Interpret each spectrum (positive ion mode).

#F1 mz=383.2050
  MZ=57.0708|INT=2 C4H9+
  MZ=66.0387|INT=2
  MZ=67.0551|INT=1 C5H7+
  MZ=69.0707|INT=1 C5H9+
  MZ=71.0864|INT=2 C5H11+
  MZ=81.0707|INT=2 C6H9+
  MZ=83.0863|INT=1 C6H11+
  MZ=85.1020|INT=1 C6H13+
  MZ=95.0862|INT=2 C7H11+
  MZ=96.9633|INT=1
  MZ=97.1017|INT=1 C7H13+
  MZ=101.0411|INT=1
  MZ=109.1017|INT=1 C8H13+
  MZ=155.1431|INT=1 C10H19O+
  MZ=207.0632|INT=1 C9H12NaO4+
  MZ=225.0739|INT=1 C9H14NaO5+
  MZ=253.0687|INT=1 C10H14NaO6+
  MZ=267.1209|INT=7 C12H20NaO5+
  MZ=271.0792|INT=1
  MZ=281.1366|INT=5 C13H22NaO5+
  MZ=327.1421|INT=18
  MZ=383.2050|INT=100 C18H32NaO7+ precursor
-> Composition C18H32NaO7+; not identified further. Estimated probability 1.00. Retention 13.5 min. Collision energy 27.5.

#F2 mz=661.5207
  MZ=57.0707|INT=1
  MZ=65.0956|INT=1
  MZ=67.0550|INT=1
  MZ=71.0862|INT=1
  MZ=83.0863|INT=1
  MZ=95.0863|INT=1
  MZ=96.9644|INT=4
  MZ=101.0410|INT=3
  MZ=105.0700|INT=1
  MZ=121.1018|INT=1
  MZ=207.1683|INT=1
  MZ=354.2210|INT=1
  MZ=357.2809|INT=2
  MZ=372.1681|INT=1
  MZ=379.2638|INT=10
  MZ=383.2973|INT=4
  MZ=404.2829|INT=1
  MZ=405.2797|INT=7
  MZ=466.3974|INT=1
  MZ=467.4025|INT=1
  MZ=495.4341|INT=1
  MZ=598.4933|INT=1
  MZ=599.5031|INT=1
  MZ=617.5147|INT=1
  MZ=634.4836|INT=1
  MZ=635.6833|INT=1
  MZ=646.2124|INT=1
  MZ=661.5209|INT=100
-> Best ion formula, uncertain: C39H72NaO6+. What was isolated is the M+2 isotope of that ion. Retention 13.5 min. Collision energy 27.5.

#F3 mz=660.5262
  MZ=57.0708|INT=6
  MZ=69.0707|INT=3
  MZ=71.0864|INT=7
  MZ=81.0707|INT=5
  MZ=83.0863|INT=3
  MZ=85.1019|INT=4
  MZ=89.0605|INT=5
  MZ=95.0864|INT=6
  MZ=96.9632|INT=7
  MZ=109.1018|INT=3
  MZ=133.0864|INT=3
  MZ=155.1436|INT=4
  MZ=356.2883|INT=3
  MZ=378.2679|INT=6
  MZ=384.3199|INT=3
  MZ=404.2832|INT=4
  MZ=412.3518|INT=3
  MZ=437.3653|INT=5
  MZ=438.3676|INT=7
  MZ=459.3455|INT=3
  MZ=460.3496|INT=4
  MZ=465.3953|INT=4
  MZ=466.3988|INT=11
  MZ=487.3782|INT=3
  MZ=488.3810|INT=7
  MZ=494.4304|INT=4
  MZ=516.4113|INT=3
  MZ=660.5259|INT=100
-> Best ion formula, uncertain: C39H72NaO6+. What was isolated is the M+1 isotope of that ion. Estimated probability 0.86. Retention 13.5 min. Collision energy 27.5.

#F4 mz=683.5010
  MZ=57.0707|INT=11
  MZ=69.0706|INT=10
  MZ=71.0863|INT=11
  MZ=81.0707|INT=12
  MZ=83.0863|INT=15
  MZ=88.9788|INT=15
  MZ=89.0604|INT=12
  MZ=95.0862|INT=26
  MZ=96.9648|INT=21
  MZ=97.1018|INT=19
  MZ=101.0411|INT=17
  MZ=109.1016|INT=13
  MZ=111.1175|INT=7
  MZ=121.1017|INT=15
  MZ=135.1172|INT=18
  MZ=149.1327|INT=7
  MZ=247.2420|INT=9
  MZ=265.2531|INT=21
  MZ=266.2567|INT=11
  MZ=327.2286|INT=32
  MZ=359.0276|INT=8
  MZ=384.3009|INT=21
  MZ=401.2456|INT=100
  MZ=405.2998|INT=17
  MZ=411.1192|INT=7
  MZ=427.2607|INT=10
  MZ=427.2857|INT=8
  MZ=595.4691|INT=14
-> Fragments with one fitting formula: 111.1175 C8H15+, 109.1016 C8H13+, 97.1018 C7H13+, 95.0862 C7H11+, 89.0604 C4H9O2+, 83.0863 C6H11+, 81.0707 C6H9+, 71.0863 C5H11+, 69.0706 C5H9+, 57.0707 C4H9+. Retention 13.5 min. Collision energy 27.5.

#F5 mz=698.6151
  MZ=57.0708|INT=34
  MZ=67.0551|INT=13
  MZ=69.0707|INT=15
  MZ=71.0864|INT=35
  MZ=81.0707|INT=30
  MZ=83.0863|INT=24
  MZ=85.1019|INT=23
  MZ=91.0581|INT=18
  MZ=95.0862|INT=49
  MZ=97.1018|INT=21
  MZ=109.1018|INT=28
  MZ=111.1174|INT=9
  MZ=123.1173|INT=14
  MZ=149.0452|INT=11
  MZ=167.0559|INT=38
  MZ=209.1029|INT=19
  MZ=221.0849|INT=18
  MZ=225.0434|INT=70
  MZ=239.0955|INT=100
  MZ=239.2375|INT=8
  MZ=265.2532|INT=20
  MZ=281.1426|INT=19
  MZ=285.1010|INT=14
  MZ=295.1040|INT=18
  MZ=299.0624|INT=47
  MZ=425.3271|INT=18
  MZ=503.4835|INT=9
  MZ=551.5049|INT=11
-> Fragments with one fitting formula: 149.0452 C5H9O5+, 111.1174 C8H15+, 109.1018 C8H13+, 97.1018 C7H13+, 95.0862 C7H11+, 85.1019 C6H13+, 83.0863 C6H11+, 81.0707 C6H9+, 71.0864 C5H11+, 69.0707 C5H9+, 67.0551 C5H7+. Retention 13.5 min. Collision energy 27.5.

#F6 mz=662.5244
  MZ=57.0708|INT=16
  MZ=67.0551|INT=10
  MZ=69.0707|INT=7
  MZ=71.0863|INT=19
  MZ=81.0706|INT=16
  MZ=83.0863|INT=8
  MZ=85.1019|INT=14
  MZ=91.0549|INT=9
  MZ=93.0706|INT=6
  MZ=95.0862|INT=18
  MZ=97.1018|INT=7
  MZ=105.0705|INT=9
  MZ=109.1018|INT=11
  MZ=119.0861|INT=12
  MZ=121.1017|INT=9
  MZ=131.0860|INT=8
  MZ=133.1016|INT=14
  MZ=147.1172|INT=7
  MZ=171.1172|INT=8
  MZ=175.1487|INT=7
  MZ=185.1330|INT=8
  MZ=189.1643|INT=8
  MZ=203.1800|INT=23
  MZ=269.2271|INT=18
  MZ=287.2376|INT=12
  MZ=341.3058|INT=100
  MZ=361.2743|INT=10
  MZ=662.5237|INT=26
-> Fragments with one fitting formula: 147.1172 C11H15+, 133.1016 C10H13+, 131.0860 C10H11+, 119.0861 C9H11+, 109.1018 C8H13+, 105.0705 C8H9+, 97.1018 C7H13+, 95.0862 C7H11+, 93.0706 C7H9+, 91.0549 C7H7+, 85.1019 C6H13+, 83.0863 C6H11+, 81.0706 C6H9+, 71.0863 C5H11+, 69.0707 C5H9+, 67.0551 C5H7+. The spectrum may be mixed. Retention 13.5 min. Collision energy 27.5.

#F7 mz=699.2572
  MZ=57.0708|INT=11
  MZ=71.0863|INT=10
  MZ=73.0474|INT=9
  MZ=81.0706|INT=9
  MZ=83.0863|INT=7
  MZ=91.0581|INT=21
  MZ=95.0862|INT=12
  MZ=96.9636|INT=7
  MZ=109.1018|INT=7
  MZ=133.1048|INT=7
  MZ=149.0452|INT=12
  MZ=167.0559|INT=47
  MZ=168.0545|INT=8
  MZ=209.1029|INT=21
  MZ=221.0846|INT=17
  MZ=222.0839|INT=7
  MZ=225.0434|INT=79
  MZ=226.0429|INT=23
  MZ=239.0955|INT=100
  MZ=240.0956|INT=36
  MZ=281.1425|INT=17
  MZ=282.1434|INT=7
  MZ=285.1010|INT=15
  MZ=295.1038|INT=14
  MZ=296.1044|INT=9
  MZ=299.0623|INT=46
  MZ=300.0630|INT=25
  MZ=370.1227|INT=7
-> Fragments with one fitting formula: 149.0452 C5H9O5+, 109.1018 C8H13+, 95.0862 C7H11+, 83.0863 C6H11+, 81.0706 C6H9+, 71.0863 C5H11+. Retention 13.5 min. Collision energy 27.5.

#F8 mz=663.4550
  MZ=55.0297|INT=5
  MZ=57.0708|INT=9 C4H9+
  MZ=71.0863|INT=5 C5H11+
  MZ=81.0706|INT=5 C6H9+
  MZ=85.1019|INT=4 C6H13+
  MZ=95.0862|INT=6 C7H11+
  MZ=203.1799|INT=4 C15H23+
  MZ=341.3058|INT=14
  MZ=342.3090|INT=16
  MZ=383.1415|INT=6
  MZ=439.2045|INT=33 C26H32O4P+
  MZ=495.2671|INT=100 C30H40O4P+
  MZ=551.3298|INT=30 C34H48O4P+
  MZ=555.3246|INT=12
  MZ=607.3918|INT=5
  MZ=611.3871|INT=6
-> [M+H]+ of C42H63O4P; best candidate, uncertain: Tris(2,4-di-tert-butylphenyl)phosphate, CC(C)(C)c1ccc(OP(=O)(Oc2ccc(C(C)(C)C)cc2C(C)(C)C)Oc2ccc(C(C)(C)C)cc2C(C)(C)C)c(C(C)(C)C)c1. Estimated probability 0.55. The spectrum may be mixed. Retention 13.5 min. Collision energy 27.5.
Structure candidates for C42H63O4P [M+H]+, most likely first: Tris(2,4-di-tert-butylphenyl)phosphate, CC(C)(C)c1ccc(OP(=O)(Oc2ccc(C(C)(C)C)cc2C(C)(C)C)Oc2ccc(C(C)(C)C)cc2C(C)(C)C)c(C(C)(C)C)c1, p=55%; tris(3,5-ditert-butylphenyl) phosphate, CC(C)(C)c1cc(OP(=O)(Oc2cc(C(C)(C)C)cc(C(C)(C)C)c2)Oc2cc(C(C)(C)C)cc(C(C)(C)C)c2)cc(C(C)(C)C)c1, p=10%; tris(2,5-ditert-butylphenyl) phosphate, CC(C)(C)c1ccc(C(C)(C)C)c(OP(=O)(Oc2cc(C(C)(C)C)ccc2C(C)(C)C)Oc2cc(C(C)(C)C)ccc2C(C)(C)C)c1, p=6%; tris(3,4-ditert-butylphenyl) phosphate, CC(C)(C)c1ccc(OP(=O)(Oc2ccc(C(C)(C)C)c(C(C)(C)C)c2)Oc2ccc(C(C)(C)C)c(C(C)(C)C)c2)cc1C(C)(C)C, p=5%; none of these, p=24%

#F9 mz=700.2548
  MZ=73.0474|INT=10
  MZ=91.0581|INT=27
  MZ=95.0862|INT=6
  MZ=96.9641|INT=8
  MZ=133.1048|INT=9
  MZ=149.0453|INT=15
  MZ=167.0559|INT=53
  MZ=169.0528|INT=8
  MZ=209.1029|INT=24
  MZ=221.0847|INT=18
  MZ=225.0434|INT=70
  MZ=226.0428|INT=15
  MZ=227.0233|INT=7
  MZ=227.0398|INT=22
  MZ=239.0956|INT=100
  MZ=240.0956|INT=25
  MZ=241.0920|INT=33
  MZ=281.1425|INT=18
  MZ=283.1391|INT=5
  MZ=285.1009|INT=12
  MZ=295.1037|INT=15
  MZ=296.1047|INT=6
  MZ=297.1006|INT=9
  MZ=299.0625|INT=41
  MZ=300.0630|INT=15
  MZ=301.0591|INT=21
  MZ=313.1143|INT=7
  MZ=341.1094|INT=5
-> Likely siloxane background ion. This scan alone may not settle the call. Estimated probability 0.93. Retention 13.5 min. Collision energy 27.5.

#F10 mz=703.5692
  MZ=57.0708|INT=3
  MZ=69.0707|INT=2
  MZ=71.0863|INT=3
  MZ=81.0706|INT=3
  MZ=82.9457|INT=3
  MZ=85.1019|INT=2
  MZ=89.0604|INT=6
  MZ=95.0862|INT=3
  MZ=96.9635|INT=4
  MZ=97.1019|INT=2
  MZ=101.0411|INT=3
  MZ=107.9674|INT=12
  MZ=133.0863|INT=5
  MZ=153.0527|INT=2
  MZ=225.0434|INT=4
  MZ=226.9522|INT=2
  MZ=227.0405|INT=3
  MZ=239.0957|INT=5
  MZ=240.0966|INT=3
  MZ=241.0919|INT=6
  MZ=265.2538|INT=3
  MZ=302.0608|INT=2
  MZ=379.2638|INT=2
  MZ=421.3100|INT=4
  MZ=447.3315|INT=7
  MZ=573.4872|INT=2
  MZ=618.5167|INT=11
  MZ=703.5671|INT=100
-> Fragments with one fitting formula: 133.0863 C6H13O3+, 97.1019 C7H13+, 95.0862 C7H11+, 89.0604 C4H9O2+, 85.1019 C6H13+, 81.0706 C6H9+, 71.0863 C5H11+, 69.0707 C5H9+. Possible markers: 133.0863 (polyethylene glycol unit), 89.0604 (polyethylene glycol unit). Retention 13.5 min. Collision energy 27.5.

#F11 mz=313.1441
  MZ=57.0344|INT=8 C3H5O+
  MZ=57.0708|INT=40 C4H9+
  MZ=59.0501|INT=7 C3H7O+
  MZ=67.0551|INT=5 C5H7+
  MZ=69.0707|INT=8 C5H9+
  MZ=71.0864|INT=31 C5H11+
  MZ=81.0706|INT=13 C6H9+
  MZ=83.0863|INT=13 C6H11+
  MZ=85.1019|INT=25 C6H13+
  MZ=91.0549|INT=100 C7H7+
  MZ=95.0862|INT=22 C7H11+
  MZ=96.9630|INT=4
  MZ=97.1018|INT=8 C7H13+
  MZ=99.0810|INT=4 C6H11O+
  MZ=109.1017|INT=15 C8H13+
  MZ=123.1173|INT=7
  MZ=149.0237|INT=29 C8H5O3+
  MZ=191.0708|INT=4 C11H11O3+
  MZ=209.0813|INT=6 C11H13O4+
-> [M+H]+ of C19H20O4; probably Benzyl butyl phthalate, CCCCOC(=O)c1ccccc1C(=O)OCc1ccccc1 or a near isomer. Class: Benzene and substituted derivatives. Estimated probability 0.82. The spectrum may be mixed. Retention 13.5 min. Collision energy 27.5.
Structure candidates for C19H20O4 [M+H]+, most likely first: Benzyl butyl phthalate, CCCCOC(=O)c1ccccc1C(=O)OCc1ccccc1, p=18%; none of these, p=82%

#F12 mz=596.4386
  MZ=57.0708|INT=15 C4H9+
  MZ=67.0550|INT=6 C5H7+
  MZ=69.0707|INT=14 C5H9+
  MZ=71.0863|INT=11 C5H11+
  MZ=81.0706|INT=8 C6H9+
  MZ=83.0863|INT=23 C6H11+
  MZ=85.1019|INT=9 C6H13+
  MZ=89.0604|INT=50 C4H9O2+
  MZ=93.0706|INT=9 C7H9+
  MZ=95.0862|INT=23 C7H11+
  MZ=97.1019|INT=10 C7H13+
  MZ=107.0861|INT=19 C8H11+
  MZ=109.1017|INT=16 C8H13+
  MZ=121.1017|INT=27
  MZ=133.0863|INT=56 C6H13O3+
  MZ=135.1172|INT=100
  MZ=149.1176|INT=11
  MZ=149.1330|INT=12
  MZ=151.0969|INT=6 C6H15O4+
  MZ=177.1127|INT=12 C8H17O4+
  MZ=191.1799|INT=21 C14H23+
  MZ=195.1232|INT=12 C8H19O5+
  MZ=239.1494|INT=12 C10H23O6+
  MZ=283.1761|INT=9 C12H27O7+
  MZ=313.2741|INT=13
  MZ=314.2779|INT=16
  MZ=339.2893|INT=11
  MZ=340.2935|INT=14
-> Best ion formula, uncertain: C30H62NO10+. Estimated probability 0.52. Retention 13.6 min. Collision energy 27.5.

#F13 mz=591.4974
  MZ=57.0708|INT=3 C4H9+
  MZ=67.0551|INT=1 C5H7+
  MZ=69.0707|INT=1 C5H9+
  MZ=71.0863|INT=4 C5H11+
  MZ=81.0706|INT=3 C6H9+
  MZ=83.0863|INT=2 C6H11+
  MZ=85.1019|INT=1 C6H13+
  MZ=95.0862|INT=4 C7H11+
  MZ=96.9625|INT=1
  MZ=96.9655|INT=1
  MZ=97.1018|INT=2 C7H13+
  MZ=107.0861|INT=1 C8H11+
  MZ=109.1018|INT=3 C8H13+
  MZ=121.1019|INT=2
  MZ=123.1175|INT=1
  MZ=135.1176|INT=1
  MZ=167.0561|INT=2
  MZ=169.1229|INT=1 C10H17O2+
  MZ=183.1393|INT=1 C11H19O2+
  MZ=209.1032|INT=1
  MZ=225.0435|INT=1
  MZ=279.2319|INT=1 C16H32NaO2+
  MZ=299.0622|INT=1
  MZ=308.2958|INT=3
  MZ=310.3113|INT=2
  MZ=313.2744|INT=9
  MZ=335.2562|INT=3
  MZ=591.4977|INT=100 C35H68NaO5+ precursor
-> Ion C35H68NaO5+, likely [M+Na]+ of C35H68O5; structure open. This scan alone may not settle the call. Estimated probability 0.71. Retention 13.6 min. Collision energy 27.5.

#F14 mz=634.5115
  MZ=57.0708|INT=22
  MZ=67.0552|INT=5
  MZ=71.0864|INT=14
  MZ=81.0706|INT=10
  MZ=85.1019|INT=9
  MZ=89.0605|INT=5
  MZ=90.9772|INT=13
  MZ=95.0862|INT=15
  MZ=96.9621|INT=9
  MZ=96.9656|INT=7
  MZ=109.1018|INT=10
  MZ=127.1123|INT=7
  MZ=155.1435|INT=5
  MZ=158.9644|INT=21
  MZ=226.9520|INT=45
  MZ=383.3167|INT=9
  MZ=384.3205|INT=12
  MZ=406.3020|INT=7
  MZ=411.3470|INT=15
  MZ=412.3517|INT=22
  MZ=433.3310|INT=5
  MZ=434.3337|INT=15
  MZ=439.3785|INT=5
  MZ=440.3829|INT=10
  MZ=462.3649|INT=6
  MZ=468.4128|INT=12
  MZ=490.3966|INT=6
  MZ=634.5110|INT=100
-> Composition C37H70NaO6+; not identified further. What was isolated is the M+1 isotope of that ion. The spectrum may be mixed. Retention 13.6 min. Collision energy 27.5.

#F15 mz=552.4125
  MZ=57.0708|INT=35 C4H9+
  MZ=67.0551|INT=6 C5H7+
  MZ=69.0708|INT=15 C5H9+
  MZ=71.0864|INT=29 C5H11+
  MZ=81.0707|INT=13 C6H9+
  MZ=83.0863|INT=27 C6H11+
  MZ=85.1020|INT=24 C6H13+
  MZ=89.0604|INT=52 C4H9O2+
  MZ=93.0706|INT=8 C7H9+
  MZ=95.0862|INT=36 C7H11+
  MZ=96.9634|INT=10
  MZ=97.1018|INT=13 C7H13+
  MZ=107.0861|INT=15 C8H11+
  MZ=109.1018|INT=23 C8H13+
  MZ=121.1016|INT=21
  MZ=123.1172|INT=9
  MZ=133.0863|INT=53 C6H13O3+
  MZ=135.1172|INT=100
  MZ=149.1176|INT=10
  MZ=149.1329|INT=14
  MZ=153.1277|INT=9 C10H17O+
  MZ=177.1126|INT=10 C8H17O4+
  MZ=191.1800|INT=21 C14H23+
  MZ=195.1234|INT=16 C8H19O5+
  MZ=239.1494|INT=15 C10H23O6+
  MZ=283.1759|INT=10 C12H27O7+
  MZ=440.2092|INT=8
  MZ=496.2707|INT=7
-> Best ion formula, uncertain: C28H58NO9+. Estimated probability 0.64. Retention 13.6 min. Collision energy 27.5.

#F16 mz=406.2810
  MZ=71.0864|INT=7 C5H11+
  MZ=87.0448|INT=7 C4H7O2+
  MZ=96.9650|INT=15
  MZ=107.9674|INT=10
  MZ=113.1542|INT=10
  MZ=113.9138|INT=7
  MZ=116.0284|INT=7
  MZ=129.0186|INT=45 C5H5O4+
  MZ=135.0035|INT=22
  MZ=142.0707|INT=8
  MZ=158.9055|INT=7
  MZ=182.8257|INT=7
  MZ=185.0813|INT=100 C9H13O4+
  MZ=203.0921|INT=12 C9H15O5+
  MZ=212.1188|INT=30
  MZ=259.1541|INT=9
  MZ=268.2725|INT=7
  MZ=300.0424|INT=9
-> Ion C20H40NO7+, likely [M+NH4]+ of C20H36O7; structure open. This scan alone may not settle the call. Estimated probability 0.89. Retention 13.6 min. Collision energy 27.5.
Structure candidates for C20H36O7 [M+NH4]+, most likely first: CCCCCCOC(=O)C(O)(CC(=O)OCCCC)CC(=O)OCCCC, p=16%; CCCCCCOC(=O)CC(O)(CC(=O)OCCCC)C(=O)OCCCC (in silico), p=9%; none of these, p=75%

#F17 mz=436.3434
  MZ=57.0709|INT=23 C4H9+
  MZ=66.0898|INT=8
  MZ=66.0918|INT=12
  MZ=71.0864|INT=28 C5H11+
  MZ=74.0971|INT=4
  MZ=89.0603|INT=9
  MZ=96.9226|INT=15
  MZ=96.9627|INT=8
  MZ=96.9656|INT=5
  MZ=113.1330|INT=4 C8H17+
  MZ=149.0238|INT=100 C8H5O3+
  MZ=164.9210|INT=22
  MZ=167.0346|INT=29 C8H7O4+
  MZ=191.0705|INT=19 C11H11O3+
  MZ=209.0812|INT=20 C11H13O4+
  MZ=232.9084|INT=26
-> Tentatively Diisononyl phthalate, CC(C)CCCCCCOC(=O)c1ccccc1C(=O)OCCCCCCC(C)C or a related isomer (C26H42O4, [M+NH4]+). Estimated probability 0.67. Retention 13.7 min. Collision energy 27.5.
Structure candidates for C26H42O4 [M+NH4]+, most likely first: Diisononyl phthalate, CC(C)CCCCCCOC(=O)c1ccccc1C(=O)OCCCCCCC(C)C, p=26%; 3-O-pentadecyl 1-O-propyl benzene-1,3-dicarboxylate, CCCCCCCCCCCCCCCOC(=O)c1cccc(C(=O)OCCC)c1, p=3%; Dinonyl phthalate, CCCCCCCCCOC(=O)c1ccccc1C(=O)OCCCCCCCCC, p=3%; Octyl decyl phthalate, CCCCCCCCCCOC(=O)c1ccccc1C(=O)OCCCCCCCC, p=3%; none of these, p=65%

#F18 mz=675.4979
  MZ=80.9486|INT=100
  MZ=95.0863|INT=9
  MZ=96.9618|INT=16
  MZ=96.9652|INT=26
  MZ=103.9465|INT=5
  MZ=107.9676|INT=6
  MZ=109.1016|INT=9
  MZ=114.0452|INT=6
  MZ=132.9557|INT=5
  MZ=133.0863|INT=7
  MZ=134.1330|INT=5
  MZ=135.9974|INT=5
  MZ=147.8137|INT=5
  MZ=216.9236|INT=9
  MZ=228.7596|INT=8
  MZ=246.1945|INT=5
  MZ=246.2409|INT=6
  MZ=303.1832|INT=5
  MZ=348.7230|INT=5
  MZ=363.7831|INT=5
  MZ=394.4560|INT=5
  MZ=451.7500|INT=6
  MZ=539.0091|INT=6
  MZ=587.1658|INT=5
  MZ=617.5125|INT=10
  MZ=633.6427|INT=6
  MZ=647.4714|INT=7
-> Best ion formula, uncertain: C39H72KO6+. This ion alone may not settle the call. Some main peaks are unassigned, so the spectrum may be mixed. Retention 13.7 min. Collision energy 27.5.

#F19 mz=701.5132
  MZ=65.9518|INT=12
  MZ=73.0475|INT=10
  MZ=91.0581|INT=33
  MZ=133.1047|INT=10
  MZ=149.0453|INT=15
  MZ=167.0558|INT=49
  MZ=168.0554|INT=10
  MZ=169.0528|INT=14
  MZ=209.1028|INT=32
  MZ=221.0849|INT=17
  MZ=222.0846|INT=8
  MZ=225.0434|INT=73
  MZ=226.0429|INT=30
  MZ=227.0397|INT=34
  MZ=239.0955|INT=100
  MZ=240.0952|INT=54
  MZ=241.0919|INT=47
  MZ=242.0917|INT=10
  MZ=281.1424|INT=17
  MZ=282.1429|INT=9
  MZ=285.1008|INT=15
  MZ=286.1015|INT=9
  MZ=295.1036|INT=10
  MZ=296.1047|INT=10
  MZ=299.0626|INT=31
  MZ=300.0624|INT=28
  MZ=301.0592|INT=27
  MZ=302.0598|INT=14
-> Composition C41H74KO6+; not identified further. This ion alone may not settle the call. Some main peaks are unassigned, so the spectrum may be mixed. The spectrum may be mixed. Retention 13.7 min. Collision energy 27.5.

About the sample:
Organism or sample type: Homo sapiens
Acquired on: Thermo Q Exactive Orbitrap
Material: adipose tissue
Extract: hexane phase (neutral lipids)
Clinical group: healthy
Sample: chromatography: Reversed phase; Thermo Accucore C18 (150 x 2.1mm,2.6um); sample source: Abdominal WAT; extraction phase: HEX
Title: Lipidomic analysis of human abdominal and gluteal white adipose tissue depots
